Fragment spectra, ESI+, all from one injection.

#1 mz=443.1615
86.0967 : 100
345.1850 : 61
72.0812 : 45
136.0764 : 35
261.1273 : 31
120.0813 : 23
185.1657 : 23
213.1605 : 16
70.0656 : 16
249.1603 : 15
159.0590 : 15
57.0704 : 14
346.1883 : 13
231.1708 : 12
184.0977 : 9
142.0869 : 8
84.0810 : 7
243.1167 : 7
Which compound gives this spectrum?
Neutral losses: H3PO4 to 345.1850. Fragment formulas: 345.1850 C16H29N2O4S+, 261.1273 C11H21N2O3S+, 136.0764 C8H10NO+, 120.0813 C8H10N+, 86.0967 C5H12N+, 72.0812 C4H10N+. Ion C16H32N2O8PS+, likely [M+H]+ of C16H31N2O8PS; structure open. Class: Carboxylic acids and derivatives. Estimated probability 0.85. Eluted at 2.7 min.

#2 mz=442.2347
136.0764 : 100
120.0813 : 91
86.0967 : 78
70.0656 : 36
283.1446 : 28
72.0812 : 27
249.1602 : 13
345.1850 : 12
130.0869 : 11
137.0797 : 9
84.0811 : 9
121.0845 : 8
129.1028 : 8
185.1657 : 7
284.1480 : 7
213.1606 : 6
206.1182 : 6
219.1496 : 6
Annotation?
Ion C24H32N3O5+, likely [M+H]+ of C24H31N3O5; structure open. A better scan would help confirm this. Estimated probability 0.80. Eluted at 2.8 min.
Chance of each structure for C24H31N3O5 [M+H]+: Tyr-Phe-Leu, CC(C)CC(NC(=O)C(Cc1ccccc1)NC(=O)C(N)Cc1ccc(O)cc1)C(=O)O (6%); Phe-Tyr-Leu, CC(C)CC(NC(=O)C(Cc1ccc(O)cc1)NC(=O)C(N)Cc1ccccc1)C(=O)O (6%); Phe-Tyr-Ile, CCC(C)C(NC(=O)C(Cc1ccc(O)cc1)NC(=O)C(N)Cc1ccccc1)C(=O)O (5%); Tyr-Phe-Ile, CCC(C)C(NC(=O)C(Cc1ccccc1)NC(=O)C(N)Cc1ccc(O)cc1)C(=O)O (3%); not listed (80%)

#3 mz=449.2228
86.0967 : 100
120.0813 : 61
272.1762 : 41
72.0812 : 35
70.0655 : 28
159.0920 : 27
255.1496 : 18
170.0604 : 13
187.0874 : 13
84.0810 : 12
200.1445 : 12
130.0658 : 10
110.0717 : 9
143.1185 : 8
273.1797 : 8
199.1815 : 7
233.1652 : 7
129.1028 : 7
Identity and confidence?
Fragment formulas: 120.0813 C8H10N+, 86.0967 C5H12N+. [M+H]+ of C22H32N4O4S; a weak lead is CSCCC(NC(=O)C(Cc1c[nH]c2ccccc12)NC(=O)C(N)CC(C)C)C(=O)O or something close to it. Estimated probability 0.52. Eluted at 2.8 min.

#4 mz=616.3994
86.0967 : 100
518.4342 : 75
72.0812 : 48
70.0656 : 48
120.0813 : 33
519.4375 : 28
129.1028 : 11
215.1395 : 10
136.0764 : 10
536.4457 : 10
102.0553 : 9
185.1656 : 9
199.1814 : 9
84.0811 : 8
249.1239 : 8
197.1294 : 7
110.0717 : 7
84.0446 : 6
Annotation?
By mass alone: 129.1028 C6H13N2O+, 120.0813 C8H10N+, 86.0967 C5H12N+, 72.0812 C4H10N+, 70.0656 C4H8N+. Commonly read as 120.0813 (phenylalanine immonium), 86.0967 (leucine or isoleucine immonium), 70.0656 (proline immonium), though other structures fit. Eluted at 2.8 min.

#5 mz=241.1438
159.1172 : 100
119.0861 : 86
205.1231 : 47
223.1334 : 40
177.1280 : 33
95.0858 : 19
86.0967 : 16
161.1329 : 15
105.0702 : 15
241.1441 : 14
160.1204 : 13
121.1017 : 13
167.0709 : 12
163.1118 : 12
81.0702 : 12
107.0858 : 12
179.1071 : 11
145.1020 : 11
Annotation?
Neutral losses: H2O to 223.1334, 2 H2O to 205.1231, CH2O2 + H2O to 177.1280, C6H10O4 to 95.0858. By mass alone: 161.1329 C12H17+, 119.0861 C9H11+, 105.0702 C8H9+, 95.0858 C7H11+, 86.0967 C5H12N+. Commonly read as 86.0967 (leucine or isoleucine immonium), though other structures fit. Eluted at 2.9 min.

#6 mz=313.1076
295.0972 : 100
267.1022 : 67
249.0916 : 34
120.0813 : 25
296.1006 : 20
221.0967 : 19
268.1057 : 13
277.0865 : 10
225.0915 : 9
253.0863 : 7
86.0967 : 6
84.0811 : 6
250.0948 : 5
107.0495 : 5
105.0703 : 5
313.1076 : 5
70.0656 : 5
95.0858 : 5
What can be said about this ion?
Neutral losses: H2O to 295.0972, 2 H2O to 277.0865, CH2O2 to 267.1022, CH2O2 + H2O to 249.0916. By mass alone: 120.0813 C8H10N+, 107.0495 C7H7O+, 105.0703 C8H9+, 86.0967 C5H12N+, 84.0811 C5H10N+. Commonly read as 120.0813 (phenylalanine immonium), though other structures fit. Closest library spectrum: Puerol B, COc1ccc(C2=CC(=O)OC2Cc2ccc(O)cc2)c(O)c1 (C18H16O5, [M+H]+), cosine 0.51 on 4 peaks; too weak to name it. Eluted at 2.9 min.

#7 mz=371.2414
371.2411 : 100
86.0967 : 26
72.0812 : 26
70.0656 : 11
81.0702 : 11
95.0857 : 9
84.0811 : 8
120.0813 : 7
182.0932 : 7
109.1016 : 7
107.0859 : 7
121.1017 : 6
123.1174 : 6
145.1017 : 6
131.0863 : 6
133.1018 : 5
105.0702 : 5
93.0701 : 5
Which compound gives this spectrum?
By mass alone: 95.0857 C7H11+, 86.0967 C5H12N+, 81.0702 C6H9+, 72.0812 C4H10N+, 70.0656 C4H8N+. Commonly read as 86.0967 (leucine or isoleucine immonium), 70.0656 (proline immonium), though other structures fit. Eluted at 2.9 min.

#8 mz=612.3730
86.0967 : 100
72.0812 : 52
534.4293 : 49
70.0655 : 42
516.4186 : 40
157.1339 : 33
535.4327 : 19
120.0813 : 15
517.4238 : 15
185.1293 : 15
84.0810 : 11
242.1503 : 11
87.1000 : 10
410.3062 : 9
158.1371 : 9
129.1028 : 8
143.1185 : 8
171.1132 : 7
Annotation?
Best ion formula, uncertain: C28H50N7O8+. Estimated probability 0.53. Eluted at 2.9 min.

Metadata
Organism: Mus musculus
Instrument: Q-Exactive
Preparation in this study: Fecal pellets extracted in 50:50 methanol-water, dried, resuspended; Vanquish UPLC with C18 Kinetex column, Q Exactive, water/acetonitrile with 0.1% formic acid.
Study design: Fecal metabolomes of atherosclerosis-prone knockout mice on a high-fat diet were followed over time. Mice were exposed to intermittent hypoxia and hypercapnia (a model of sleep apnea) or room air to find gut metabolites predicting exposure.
Material: feces
Title: assorted dataset
Keywords: hypoxia atherosclerosis sleep apnea
